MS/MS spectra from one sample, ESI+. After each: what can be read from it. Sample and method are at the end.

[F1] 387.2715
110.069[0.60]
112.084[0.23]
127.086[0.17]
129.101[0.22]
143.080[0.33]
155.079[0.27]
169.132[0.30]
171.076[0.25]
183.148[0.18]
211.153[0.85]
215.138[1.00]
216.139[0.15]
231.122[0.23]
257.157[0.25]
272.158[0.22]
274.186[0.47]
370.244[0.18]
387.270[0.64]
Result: Ion C17H35N6O4+, likely [M+H]+ of C17H34N6O4; structure open. Elutes at 169 s.
Peak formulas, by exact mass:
  127.086: C6H11N2O+
  129.101: C6H13N2O+
  143.080: C6H11N2O2+
  155.079: C5H9N5O+•
  169.132: C9H17N2O+
  171.076: C7H11N2O3+
  183.148: C10H19N2O+
  211.153: C10H19N4O+
  215.138: C10H19N2O3+
  231.122: C14H17NO2+•
  272.158: C12H22N3O4+
  274.186: C11H24N5O3+
  370.244: C17H32N5O4+
  387.270: C17H35N6O4+ (precursor)

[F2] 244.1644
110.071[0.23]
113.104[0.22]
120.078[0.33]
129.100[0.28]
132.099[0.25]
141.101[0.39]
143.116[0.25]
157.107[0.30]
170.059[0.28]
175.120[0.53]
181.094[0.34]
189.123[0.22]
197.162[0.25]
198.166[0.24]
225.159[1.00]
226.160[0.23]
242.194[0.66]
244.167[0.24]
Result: By mass alone: 141.101 C7H13N2O+. Elutes at 168 s.

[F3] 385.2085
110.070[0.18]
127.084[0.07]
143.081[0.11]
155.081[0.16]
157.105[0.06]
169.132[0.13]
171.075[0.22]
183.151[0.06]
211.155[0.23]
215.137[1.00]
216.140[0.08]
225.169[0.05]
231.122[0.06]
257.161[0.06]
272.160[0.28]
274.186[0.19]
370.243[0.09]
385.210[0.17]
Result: Tentative composition C17H29N4O6+. Elutes at 167 s.
Peak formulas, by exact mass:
  110.070: C5H8N3+
  143.081: C6H11N2O2+
  155.081: C7H11N2O2+
  169.132: C9H17N2O+
  171.075: C7H11N2O3+
  215.137: C10H19N2O3+
  225.169: C11H21N4O+
  231.122: C11H19O5+

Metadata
Organism or sample type: Staphylococcus aureus
Instrument: maXis
Run details: strain: JE2; setting: anaerobic culture; method: C18 reversed phase, ESI positive, maXis Q-TOF; material: culture supernatant XAD16 extract; medium: BHI liquid medium; treatment: monoculture
Study: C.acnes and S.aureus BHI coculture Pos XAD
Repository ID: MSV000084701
